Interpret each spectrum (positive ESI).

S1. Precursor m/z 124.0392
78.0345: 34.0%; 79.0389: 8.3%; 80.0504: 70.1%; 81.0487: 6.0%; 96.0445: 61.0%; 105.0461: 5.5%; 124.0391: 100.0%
Tentative composition C6H6NO2+. May be an in-source fragment. (p = 0.83). Elutes at 21 s.
Fragment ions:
- 124.0391 C6H6NO2+ precursor
- 96.0445 C5H6NO+ (loss of CO)
- 78.0345 C5H4N+ (loss of CH2O2)

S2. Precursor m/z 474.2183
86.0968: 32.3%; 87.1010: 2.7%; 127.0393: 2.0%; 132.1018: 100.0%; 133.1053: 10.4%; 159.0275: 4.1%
Tentative composition C18H36NO13+. This ion alone may not settle the call. (p = 0.61). Elutes at 24 s.
Fragment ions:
- 132.1018 C6H14NO2+
- 86.0968 C5H12N+

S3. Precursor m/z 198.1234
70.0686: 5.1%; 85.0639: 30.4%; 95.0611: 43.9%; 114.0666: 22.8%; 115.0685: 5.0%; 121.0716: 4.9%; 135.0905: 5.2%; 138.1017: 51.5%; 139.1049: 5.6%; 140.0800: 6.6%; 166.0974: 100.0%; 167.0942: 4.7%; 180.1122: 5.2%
Likely formula C9H15N3O2 ([M+H]+, ion C9H16N3O2+). (p = 0.81). Elutes at 28 s.
Fragment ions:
- 180.1122 C9H14N3O+ (loss of H2O)
- 166.0974 C8H12N3O+ (loss of CH4O)
- 138.1017 C7H12N3+ (loss of C2H4O2)
- 114.0666 C4H8N3O+ (loss of C5H8O)
- 95.0611 C5H7N2+
- 85.0639 C5H9O+

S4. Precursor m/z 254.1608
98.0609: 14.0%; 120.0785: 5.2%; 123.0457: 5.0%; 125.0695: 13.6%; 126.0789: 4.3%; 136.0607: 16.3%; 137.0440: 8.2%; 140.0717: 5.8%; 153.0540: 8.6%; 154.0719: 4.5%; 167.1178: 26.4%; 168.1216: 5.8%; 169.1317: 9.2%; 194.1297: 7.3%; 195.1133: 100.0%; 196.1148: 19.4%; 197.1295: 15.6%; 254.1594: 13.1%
Tentatively Verpacamide A, NC(N)=NCCCC1NC(=O)C2CCCN2C1=O or a related isomer (C11H19N5O2, [M+H]+). This scan alone may not settle the call. (p = 0.57). Elutes at 29 s.
Fragment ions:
- 254.1594 C11H20N5O2+ precursor
- 195.1133 C10H15N2O2+ (loss of CH5N3)
- 167.1178 C9H15N2O+ (loss of C2H5N3O)
- 154.0719 C5H8N5O+
- 136.0607 C5H6N5+
- 98.0609 C5H8NO+
Structure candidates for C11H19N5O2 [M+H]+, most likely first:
- Verpacamide A, NC(N)=NCCCC1NC(=O)C2CCCN2C1=O 57%
- none of these 43%

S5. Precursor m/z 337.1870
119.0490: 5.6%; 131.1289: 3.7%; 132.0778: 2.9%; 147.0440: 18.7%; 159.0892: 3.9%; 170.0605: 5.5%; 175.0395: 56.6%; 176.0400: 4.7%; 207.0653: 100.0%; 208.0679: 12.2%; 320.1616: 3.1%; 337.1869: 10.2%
[M+H]+ of C16H24N4O4; best candidate, uncertain: Sinapoylagmatine, COc1cc(C=CC(=O)NCCCCN=C(N)N)cc(OC)c1O. (p = 0.55). Elutes at 200 s.
Fragment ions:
- 337.1869 C16H25N4O4+ precursor
- 207.0653 C11H11O4+
- 175.0395 C10H7O3+
- 170.0605 C11H8NO+
- 147.0440 C9H7O2+
- 119.0490 C8H7O+
Structure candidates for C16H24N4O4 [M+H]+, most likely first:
- Sinapoylagmatine, COc1cc(C=CC(=O)NCCCCN=C(N)N)cc(OC)c1O 55%
- none of these 45%

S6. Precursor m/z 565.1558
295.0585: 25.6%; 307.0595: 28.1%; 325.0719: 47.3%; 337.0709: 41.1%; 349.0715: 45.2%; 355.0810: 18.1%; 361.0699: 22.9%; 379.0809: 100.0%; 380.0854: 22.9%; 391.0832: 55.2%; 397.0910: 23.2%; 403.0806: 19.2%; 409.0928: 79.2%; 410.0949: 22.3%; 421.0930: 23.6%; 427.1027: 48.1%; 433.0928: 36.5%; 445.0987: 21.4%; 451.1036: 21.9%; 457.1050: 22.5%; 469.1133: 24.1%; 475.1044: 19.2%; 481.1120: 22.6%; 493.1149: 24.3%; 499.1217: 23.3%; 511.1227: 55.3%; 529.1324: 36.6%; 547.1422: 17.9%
The ion is C26H29O14+. (p = 1.00). Elutes at 208 s.
Fragment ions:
- 547.1422 C26H27O13+ (loss of H2O)
- 529.1324 C26H25O12+ (loss of 2 H2O)
- 511.1227 C26H23O11+ (loss of 3 H2O)
- 499.1217 C25H23O11+ (loss of CH6O3)
- 481.1120 C25H21O10+ (loss of CH8O4)
- 469.1133 C24H21O10+ (loss of C2H8O4)
- 451.1036 C24H19O9+
- 445.0987 C18H21O13+
- 433.0928 C24H17O8+
- 427.1027 C22H19O9+
- 421.0930 C23H17O8+
- 403.0806 C23H15O7+
- 397.0910 C21H17O8+
- 355.0810 C19H15O7+
- 337.0709 C19H13O6+
- 325.0719 C18H13O6+
- 307.0595 C18H11O5+

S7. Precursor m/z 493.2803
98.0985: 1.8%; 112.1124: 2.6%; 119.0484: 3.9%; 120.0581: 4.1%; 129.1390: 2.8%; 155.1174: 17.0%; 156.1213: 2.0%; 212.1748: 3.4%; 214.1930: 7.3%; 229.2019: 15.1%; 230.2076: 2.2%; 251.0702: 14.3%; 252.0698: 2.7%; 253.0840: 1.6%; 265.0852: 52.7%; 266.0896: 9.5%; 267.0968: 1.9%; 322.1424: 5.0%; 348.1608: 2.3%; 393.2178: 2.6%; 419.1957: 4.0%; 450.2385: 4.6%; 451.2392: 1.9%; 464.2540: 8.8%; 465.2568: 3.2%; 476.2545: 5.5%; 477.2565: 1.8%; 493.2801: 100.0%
Tentatively O=C1C2c3cc(ccc3OC2c2ccc(O)cc2)C2CC(O)=NCCCN1CCCCNCCCN2 or a related isomer (C28H36N4O4, [M+H]+). (p = 0.51). Elutes at 209 s.
Fragment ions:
- 493.2801 C28H37N4O4+ precursor
- 476.2545 C28H34N3O4+ (loss of NH3)
- 464.2540 C27H34N3O4+ (loss of CH3N)
- 450.2385 C26H32N3O4+ (loss of C2H5N)
- 419.1957 C25H27N2O4+ (loss of C3H10N2)
- 393.2178 C24H29N2O3+
- 348.1608 C22H22NO3+
- 265.0852 C17H13O3+
- 251.0702 C16H11O3+
- 229.2019 C11H25N4O+
- 212.1748 C11H22N3O+
- 155.1174 C8H15N2O+
- 129.1390 C7H17N2+
- 119.0484 C8H7O+
- 112.1124 C7H14N+
Structure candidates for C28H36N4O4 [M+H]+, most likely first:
- O=C1C2c3cc(ccc3OC2c2ccc(O)cc2)C2CC(O)=NCCCN1CCCCNCCCN2 35%
- O=C1CC2NCCCNCCCCN(CCCN1)C(=O)C=Cc1ccc(O)c(c1)Oc1ccc2cc1 12%
- O=C1CC2NCCCNCCCCN(CCCN1)C(=O)C1c3c(cccc32)OC1c1ccc(O)cc1 11%
- O=C1CC2NCCCCNCCCN(CCCN1)C(=O)C1c3cc2ccc3OC1c1ccc(O)cc1 6%
- none of these 36%

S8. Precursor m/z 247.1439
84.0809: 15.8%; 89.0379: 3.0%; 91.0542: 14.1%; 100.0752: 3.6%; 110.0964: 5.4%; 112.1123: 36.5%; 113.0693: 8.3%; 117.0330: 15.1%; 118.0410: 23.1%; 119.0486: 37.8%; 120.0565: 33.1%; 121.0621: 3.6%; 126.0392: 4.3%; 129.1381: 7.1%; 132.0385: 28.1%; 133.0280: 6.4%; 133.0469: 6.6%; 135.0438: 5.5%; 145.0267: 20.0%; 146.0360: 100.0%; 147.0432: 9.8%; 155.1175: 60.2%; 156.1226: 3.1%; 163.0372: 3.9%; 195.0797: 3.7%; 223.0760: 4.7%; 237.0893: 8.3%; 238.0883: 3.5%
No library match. Tentative formulas, best first: C14H19N2O2+ (score 0.61, explains 76%). If C14H19N2O2+: fragment formulas: 155.1175 C8H15N2O+, 147.0432 C9H7O2+, 135.0438 C8H7O2+, 133.0280 C8H5O2+, 119.0486 C8H7O+, 117.0330 C8H5O+, 112.1123 C7H14N+, 110.0964 C7H12N+, 91.0542 C7H7+, 84.0809 C5H10N+. Elutes at 212 s.

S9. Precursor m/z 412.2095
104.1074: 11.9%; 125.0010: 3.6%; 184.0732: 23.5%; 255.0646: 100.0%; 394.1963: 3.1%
The ion is C17H35NO8P+. This scan alone may not settle the call. Elutes at 213 s.

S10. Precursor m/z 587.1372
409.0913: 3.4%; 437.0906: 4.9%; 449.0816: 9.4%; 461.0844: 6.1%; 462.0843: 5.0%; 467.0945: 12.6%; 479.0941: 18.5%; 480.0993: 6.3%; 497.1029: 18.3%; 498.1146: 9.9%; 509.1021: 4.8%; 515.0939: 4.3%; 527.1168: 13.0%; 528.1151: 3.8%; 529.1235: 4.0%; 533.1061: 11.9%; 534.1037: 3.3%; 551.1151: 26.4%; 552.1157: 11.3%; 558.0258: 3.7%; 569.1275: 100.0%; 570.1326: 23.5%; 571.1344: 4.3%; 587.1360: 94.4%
[M+Na]+ of C26H28O14; best candidate, uncertain: Schaftoside, O=c1cc(-c2ccc(O)cc2)oc2c(C3OCC(O)C(O)C3O)c(O)c(C3OC(CO)C(O)C(O)C3O)c(O)c12. (p = 0.60). Elutes at 214 s.
Fragment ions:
- 587.1360 C26H28NaO14+ precursor
- 569.1275 C26H26NaO13+ (loss of H2O)
- 497.1029 C23H22NaO11+ (loss of C3H6O3)
- 479.0941 C23H20NaO10+
- 467.0945 C22H20NaO10+
Structure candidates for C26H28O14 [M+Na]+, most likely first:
- Schaftoside, O=c1cc(-c2ccc(O)cc2)oc2c(C3OCC(O)C(O)C3O)c(O)c(C3OC(CO)C(O)C(O)C3O)c(O)c12 60%
- Isoschaftoside, O=c1cc(-c2ccc(O)cc2)oc2c(C3OC(CO)C(O)C(O)C3O)c(O)c(C3OCC(O)C(O)C3O)c(O)c12 11%
- COc1ccc(-c2cc(=O)c3c(O)c(C4OCC(O)C(O)C4O)c(O)c(C4OCC(O)C(O)C4O)c3o2)cc1O 3%
- none of these 26%

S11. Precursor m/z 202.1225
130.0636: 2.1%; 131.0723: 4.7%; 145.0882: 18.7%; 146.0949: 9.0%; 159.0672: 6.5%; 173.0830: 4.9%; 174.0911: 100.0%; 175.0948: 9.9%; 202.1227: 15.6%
Tentatively 6-ethoxy-2,4-dimethylquinoline, CCOc1ccc2nc(C)cc(C)c2c1 or a related isomer (C13H15NO, [M+H]+). Likely class: Quinolines and derivatives. (p = 0.50). Elutes at 227 s.
Fragment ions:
- 202.1227 C13H16NO+ precursor
- 174.0911 C11H12NO+ (loss of C2H4)
- 145.0882 C10H11N+•
Structure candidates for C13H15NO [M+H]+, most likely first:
- 6-ethoxy-2,4-dimethylquinoline, CCOc1ccc2nc(C)cc(C)c2c1 47%
- none of these 53%

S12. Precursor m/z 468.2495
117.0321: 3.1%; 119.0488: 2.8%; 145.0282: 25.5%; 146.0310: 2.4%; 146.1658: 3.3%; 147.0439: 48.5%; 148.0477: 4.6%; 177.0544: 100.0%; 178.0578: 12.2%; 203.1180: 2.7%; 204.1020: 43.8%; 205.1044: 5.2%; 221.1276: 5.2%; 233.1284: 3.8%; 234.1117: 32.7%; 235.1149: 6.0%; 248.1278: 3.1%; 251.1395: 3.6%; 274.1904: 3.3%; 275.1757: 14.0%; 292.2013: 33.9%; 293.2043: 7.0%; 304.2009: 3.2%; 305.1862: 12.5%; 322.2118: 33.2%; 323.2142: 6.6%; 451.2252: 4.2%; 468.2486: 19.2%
Tentatively COc1cc(C=CC(=O)NCCCCN(CCCN)C(=O)C=Cc2ccc(O)cc2)ccc1O or a related isomer (C26H33N3O5, [M+H]+). (p = 0.53). Elutes at 232 s.
Fragment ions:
- 468.2486 C26H34N3O5+ precursor
- 322.2118 C17H28N3O3+
- 305.1862 C17H25N2O3+
- 292.2013 C16H26N3O2+
- 275.1757 C16H23N2O2+
- 234.1117 C13H16NO3+
- 221.1276 C12H17N2O2+
- 204.1020 C12H14NO2+
- 177.0544 C10H9O3+
- 147.0439 C9H7O2+
- 145.0282 C9H5O2+
Structure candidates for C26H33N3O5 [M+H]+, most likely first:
- COc1cc(C=CC(=O)NCCCCN(CCCN)C(=O)C=Cc2ccc(O)cc2)ccc1O 12%
- COc1cc(C=CC(=O)NCCCCNCCCNC(=O)C=Cc2ccc(O)cc2)ccc1O 11%
- COc1cc(C=CC(=O)N(CCCCN)CCCNC(=O)C=Cc2ccc(O)cc2)ccc1O 10%
- COc1cc(C=CC(=O)NCCCNCCCCNC(=O)C=Cc2ccc(O)cc2)ccc1O 5%
- none of these 62%

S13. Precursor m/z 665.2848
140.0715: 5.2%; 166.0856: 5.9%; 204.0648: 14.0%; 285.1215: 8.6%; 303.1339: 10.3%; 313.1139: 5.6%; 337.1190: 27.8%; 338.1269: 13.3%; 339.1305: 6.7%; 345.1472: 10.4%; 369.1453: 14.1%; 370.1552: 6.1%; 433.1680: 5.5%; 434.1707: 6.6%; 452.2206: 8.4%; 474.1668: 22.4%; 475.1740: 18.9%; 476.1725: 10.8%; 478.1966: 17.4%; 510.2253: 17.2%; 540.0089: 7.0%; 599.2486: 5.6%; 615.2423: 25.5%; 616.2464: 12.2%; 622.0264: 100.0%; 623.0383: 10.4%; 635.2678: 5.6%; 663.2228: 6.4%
Tentative composition C34H41N4O10+. (p = 0.54). Elutes at 243 s.
Fragment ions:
- 635.2678 C33H39N4O9+ (loss of CH2O)
- 615.2423 C33H35N4O8+ (loss of CH6O2)
- 599.2486 C33H35N4O7+ (loss of CH6O3)
- 478.1966 C26H28N3O6+
- 475.1740 C28H27O7+
- 474.1668 C26H24N3O6+
- 452.2206 C30H30NO3+
- 434.1707 C24H24N3O5+
- 370.1552 C23H20N3O2+
- 369.1453 C20H21N2O5+
- 345.1472 C23H21O3+
- 338.1269 C19H18N2O4+•
- 337.1190 C19H17N2O4+
- 303.1339 C16H19N2O4+
- 204.0648 C11H10NO3+
- 166.0856 C9H12NO2+

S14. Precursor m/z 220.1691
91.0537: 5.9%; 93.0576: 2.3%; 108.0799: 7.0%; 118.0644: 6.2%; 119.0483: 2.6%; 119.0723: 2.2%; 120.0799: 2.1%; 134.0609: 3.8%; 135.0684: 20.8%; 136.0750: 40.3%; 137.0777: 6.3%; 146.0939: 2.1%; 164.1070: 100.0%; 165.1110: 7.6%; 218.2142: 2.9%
[M+H]+ of C14H21NO; best candidate, uncertain: 6-Ethoxy-2,3,4-trimethyl-1,2,3,4-tetrahydroquinoline, CCOc1ccc2c(c1)C(C)CC(C)(C)N2. Likely class: Quinolines and derivatives. (p = 0.57). Elutes at 251 s.
Fragment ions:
- 164.1070 C10H14NO+ (loss of C4H8)
- 136.0750 C8H10NO+ (loss of C6H12)
- 135.0684 C8H9NO+•
- 118.0644 C8H8N+
- 108.0799 C7H10N+
- 91.0537 C7H7+
Structure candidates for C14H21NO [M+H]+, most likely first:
- 6-Ethoxy-2,3,4-trimethyl-1,2,3,4-tetrahydroquinoline, CCOc1ccc2c(c1)C(C)CC(C)(C)N2 57%
- 8-ethoxy-2,2,4-trimethyl-3,4-dihydro-1H-quinoline, CCOc1cccc2c1NC(C)(C)CC2C 22%
- 7-ethoxy-2,2,4-trimethyl-3,4-dihydro-1H-quinoline, CCOc1ccc2c(c1)NC(C)(C)CC2C 5%
- 7-ethoxy-1,1,3-trimethyl-2,3-dihydroinden-4-amine, CCOc1ccc(N)c2c1C(C)(C)CC2C 4%
- none of these 12%

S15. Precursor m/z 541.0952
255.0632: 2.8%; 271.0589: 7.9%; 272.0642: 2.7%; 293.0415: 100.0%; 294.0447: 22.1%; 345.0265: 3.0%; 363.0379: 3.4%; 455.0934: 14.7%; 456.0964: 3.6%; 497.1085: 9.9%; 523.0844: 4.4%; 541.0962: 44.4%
Likely Malonylgenistin, O=C(O)CC(=O)OCC1OC(Oc2cc(O)c3c(=O)c(-c4ccc(O)cc4)coc3c2)C(O)C(O)C1O or a close isomer (C24H22O13, [M+Na]+). (p = 0.75). Elutes at 254 s.
Fragment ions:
- 541.0962 C24H22NaO13+ precursor
- 523.0844 C24H20NaO12+ (loss of H2O)
- 455.0934 C21H20NaO10+ (loss of C3H2O3)
- 293.0415 C15H10NaO5+
- 271.0589 C15H11O5+
Structure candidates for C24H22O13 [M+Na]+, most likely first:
- Malonylgenistin, O=C(O)CC(=O)OCC1OC(Oc2cc(O)c3c(=O)c(-c4ccc(O)cc4)coc3c2)C(O)C(O)C1O 23%
- O=C(O)CC(=O)OCC1OC(Oc2cc(O)c3c(=O)cc(-c4ccc(O)cc4)oc3c2)C(O)C(O)C1O 16%
- none of these 61%

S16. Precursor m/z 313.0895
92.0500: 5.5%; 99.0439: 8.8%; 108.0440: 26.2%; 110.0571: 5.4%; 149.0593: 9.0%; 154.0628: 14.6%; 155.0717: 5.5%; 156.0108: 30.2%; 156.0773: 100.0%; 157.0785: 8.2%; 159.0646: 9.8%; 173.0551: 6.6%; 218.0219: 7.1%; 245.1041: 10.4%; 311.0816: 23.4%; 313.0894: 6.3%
Likely formula C12H18O8 ([M+Na]+, ion C12H18NaO8+). This scan alone may not settle the call. (p = 0.71). Elutes at 260 s.
Fragment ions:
- 313.0894 C12H18NaO8+ precursor
- 159.0646 C7H11O4+
- 154.0628 C8H10O3+•
- 149.0593 C9H9O2+
- 99.0439 C5H7O2+
Structure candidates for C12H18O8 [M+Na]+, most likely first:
- 2-(3-acetyloxypropanoyloxy)ethyl 3-acetyloxypropanoate, CC(=O)OCCC(=O)OCCOC(=O)CCOC(C)=O 10%
- COC(=O)CCC(=O)OCCOC(=O)CCC(=O)OC 8%
- none of these 82%

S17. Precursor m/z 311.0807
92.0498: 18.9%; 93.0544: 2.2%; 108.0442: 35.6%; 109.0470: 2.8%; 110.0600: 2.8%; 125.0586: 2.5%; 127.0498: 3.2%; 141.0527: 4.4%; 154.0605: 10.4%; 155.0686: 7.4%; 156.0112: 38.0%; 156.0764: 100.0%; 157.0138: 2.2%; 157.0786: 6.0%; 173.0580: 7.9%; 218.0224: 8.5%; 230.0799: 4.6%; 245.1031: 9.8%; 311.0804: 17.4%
Likely Sulfadimethoxine, COc1cc(NS(=O)(=O)c2ccc(N)cc2)nc(OC)n1 (C12H14N4O4S, [M+H]+). Likely class: Benzene and substituted derivatives. (p = 0.79). Elutes at 263 s.
Fragment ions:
- 311.0804 C12H15N4O4S+ precursor
- 245.1031 C12H13N4O2+ (loss of H2O2S)
- 218.0224 C6H8N3O4S+ (*S(=O)(=O)Nc1cc(OC)nc(OC)n1)
- 156.0764 C6H10N3O2+ (*Nc1cc(OC)nc(OC)n1)
- 156.0112 C6H6NO2S+ (*S(=O)(=O)c1ccc(N)cc1)
- 154.0605 C6H8N3O2+ (*Nc1cc(OC)nc(OC)n1)
- 108.0442 C6H6NO+
- 92.0498 C6H6N+ (*c1ccc(N)cc1)
Structure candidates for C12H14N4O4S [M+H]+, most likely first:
- Sulfadimethoxine, COc1cc(NS(=O)(=O)c2ccc(N)cc2)nc(OC)n1 79%
- sulphamoprine, COc1cc(OC)nc(NS(=O)(=O)c2ccc(N)cc2)n1 9%
- Sulfadoxine, COc1ncnc(NS(=O)(=O)c2ccc(N)cc2)c1OC 5%
- none of these 7%

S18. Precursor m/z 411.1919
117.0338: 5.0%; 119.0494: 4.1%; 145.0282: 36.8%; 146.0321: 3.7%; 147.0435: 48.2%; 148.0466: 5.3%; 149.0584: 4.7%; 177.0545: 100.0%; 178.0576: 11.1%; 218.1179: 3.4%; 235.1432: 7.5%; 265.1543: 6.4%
Likely COc1cc(C=CC(=O)NCCCCNC(=O)C=Cc2ccc(O)cc2)ccc1O (C23H26N2O5, [M+H]+). (p = 0.72). Elutes at 269 s.
Fragment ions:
- 265.1543 C14H21N2O3+
- 235.1432 C13H19N2O2+ (*NCCCCNC(=O)C=Cc1ccc(O)cc1)
- 177.0545 C10H9O3+ feruloyl acylium
- 147.0435 C9H7O2+ coumaroyl acylium
- 145.0282 C9H5O2+
- 119.0494 C8H7O+ (*C=Cc1ccc(O)cc1)
- 117.0338 C8H5O+
Structure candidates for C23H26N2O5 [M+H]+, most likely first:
- COc1cc(C=CC(=O)NCCCCNC(=O)C=Cc2ccc(O)cc2)ccc1O 72%
- Coumaroyl feruloylputrescine, COc1cc(C=CC(=O)N(CCCCN)C(=O)C=Cc2ccc(O)cc2)ccc1O 4%
- none of these 24%

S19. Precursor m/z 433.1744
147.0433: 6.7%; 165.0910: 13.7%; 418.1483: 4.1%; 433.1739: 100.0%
[M+Na]+ of C23H26N2O5; best candidate, uncertain: COc1cc(C=CC(=O)NCCCCNC(=O)C=Cc2ccc(O)cc2)ccc1O. This ion alone may not settle the call. (p = 0.68). Elutes at 270 s.
Fragment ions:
- 433.1739 C23H26N2NaO5+ precursor
- 418.1483 C22H23N2NaO5+•
- 165.0910 C10H13O2+
- 147.0433 C9H7O2+

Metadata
Source given for the study: food metagenome
MS platform: maXis
Material: food
Extract: ethanol-water
Method: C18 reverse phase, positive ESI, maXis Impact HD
Title: GFOP - Food - Plate1-26;28
